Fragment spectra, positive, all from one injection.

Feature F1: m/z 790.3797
105.0705; 6 C8H9+
121.0647; 4
267.1230; 8 C14H19O5+
281.1053; 3
387.1803; 100 C22H27O6+
404.2081; 57 C22H30NO6+
790.3826; 25 precursor
-> [2M+NH4]+ of C22H26O6; best candidate, uncertain: Cc1ccc(C2OC3COC(c4ccc(C)cc4)OC3C(C(O)CO)O2)cc1. Another ion of the same compound would help confirm this. Confidence 0.55. Retention 0.6 min.

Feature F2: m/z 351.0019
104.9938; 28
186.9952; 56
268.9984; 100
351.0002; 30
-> Probably not a sample metabolite as such: salt cluster ion, C8H12O8Na5+. Confidence 0.88. Retention 0.4 min.

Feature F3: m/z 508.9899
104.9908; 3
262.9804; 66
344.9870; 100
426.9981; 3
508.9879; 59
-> Reads as inorganic or metal-containing ion. Confidence 0.80. Retention 0.4 min.

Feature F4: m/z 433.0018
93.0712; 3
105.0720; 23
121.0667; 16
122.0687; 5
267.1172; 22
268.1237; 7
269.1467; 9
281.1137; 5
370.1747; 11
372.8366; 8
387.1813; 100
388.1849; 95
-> Probably not a sample metabolite as such: salt cluster ion, C10H15O10Na6+. A better scan would help confirm this. Confidence 0.60. Retention 0.4 min.

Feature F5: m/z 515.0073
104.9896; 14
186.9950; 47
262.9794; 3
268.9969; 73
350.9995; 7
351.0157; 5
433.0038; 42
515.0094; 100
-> Probably not a sample metabolite as such: salt cluster ion, C12H18O12Na7+. Confidence 0.92. Retention 0.4 min.

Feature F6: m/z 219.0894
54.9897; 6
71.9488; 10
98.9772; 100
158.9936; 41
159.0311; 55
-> Reads as metal adduct ion. Confidence 0.71. Retention 0.1 min.

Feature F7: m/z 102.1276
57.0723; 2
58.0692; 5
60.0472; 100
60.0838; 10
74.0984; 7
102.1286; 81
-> Ion formula probably C6H16N+. Retention 0.1 min.

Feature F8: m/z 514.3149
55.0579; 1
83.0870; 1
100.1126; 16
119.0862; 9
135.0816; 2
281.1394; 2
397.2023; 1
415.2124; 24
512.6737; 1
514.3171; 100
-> Low-mass fragments fit 135.0816 C9H11O+, 119.0862 C9H11+, 100.1126 C6H14N+. Tentative formulas, best first: C30H44NO6+, score 0.44. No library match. Retention 0.7 min.

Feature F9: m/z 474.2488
88.0770; 15 C4H10NO+
88.1132; 11 C5H14N+
105.0690; 1 C8H9+
281.1001; 1
387.1827; 6 C23H23N4O2+ loss of C4H9NO
388.9190; 1
404.9424; 2
420.9796; 1
474.2488; 100 precursor
-> Likely formula C27H31N5O3 ([M+H]+, ion C27H32N5O3+). Confidence 0.74. Retention 0.5 min.

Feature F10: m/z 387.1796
69.0355; 3
77.0426; 5
77.0513; 2
79.0543; 3
83.0485; 2
105.0706; 84 C8H9+
119.0494; 4 C8H7O+
121.0660; 13 C8H9O+
129.0588; 7
147.0663; 8 C6H11O4+
267.1372; 3
281.1040; 7 C14H17O6+
387.1816; 100 precursor
-> [M+H]+ of C22H26O6; best candidate, uncertain: Cc1ccc(C2OC3COC(c4ccc(C)cc4)OC3C(C(O)CO)O2)cc1. Confidence 0.61. Retention 0.6 min.
Chance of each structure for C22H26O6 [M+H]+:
  0.61 Cc1ccc(C2OC3COC(c4ccc(C)cc4)OC3C(C(O)CO)O2)cc1
  0.05 Cc1ccc(COC2OC3COC(c4ccc(C)cc4)OC3C(O)C2O)cc1
  0.34 other

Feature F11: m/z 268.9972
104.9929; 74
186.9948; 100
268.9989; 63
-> Probably not a sample metabolite as such: salt cluster ion, C6H9O6Na4+. Confidence 0.97. Retention 0.4 min.

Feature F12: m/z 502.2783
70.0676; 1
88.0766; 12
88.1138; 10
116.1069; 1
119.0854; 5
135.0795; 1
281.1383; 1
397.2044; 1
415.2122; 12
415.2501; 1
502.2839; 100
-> Low-mass fragments fit 119.0854 C9H11+, 88.0766 C4H10NO+. No formula scored well. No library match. Retention 0.6 min.

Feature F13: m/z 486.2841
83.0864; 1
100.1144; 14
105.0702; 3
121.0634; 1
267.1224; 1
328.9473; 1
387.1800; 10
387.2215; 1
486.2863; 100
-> Low-mass fragments fit 105.0702 C8H9+, 83.0864 C6H11+. No formula scored well. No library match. Retention 0.7 min.

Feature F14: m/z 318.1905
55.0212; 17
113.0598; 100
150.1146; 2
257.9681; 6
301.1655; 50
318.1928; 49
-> Neutral losses: NH3 to 301.1655. Tentative formulas, best first: C15H28NO6+, score 0.84. Assuming C15H28NO6+: main product ions: 301.1655 C15H25O6+, 113.0598 C6H9O2+. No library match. Retention 0.6 min.

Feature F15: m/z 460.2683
107.0879; 2
119.0863; 31 C9H11+
135.0806; 10 C9H11O+
281.1393; 7 C15H21O5+
295.1118; 2
397.2000; 2
415.2137; 60 C24H31O6+ loss of C2H7N
460.2708; 100 precursor
-> Ion formula probably C26H38NO6+. Confidence 0.59. Retention 0.7 min.

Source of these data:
Run details: method: reversed-phase LC-MS, positive mode, QTOF; material: lipid standards; run type: standard
Data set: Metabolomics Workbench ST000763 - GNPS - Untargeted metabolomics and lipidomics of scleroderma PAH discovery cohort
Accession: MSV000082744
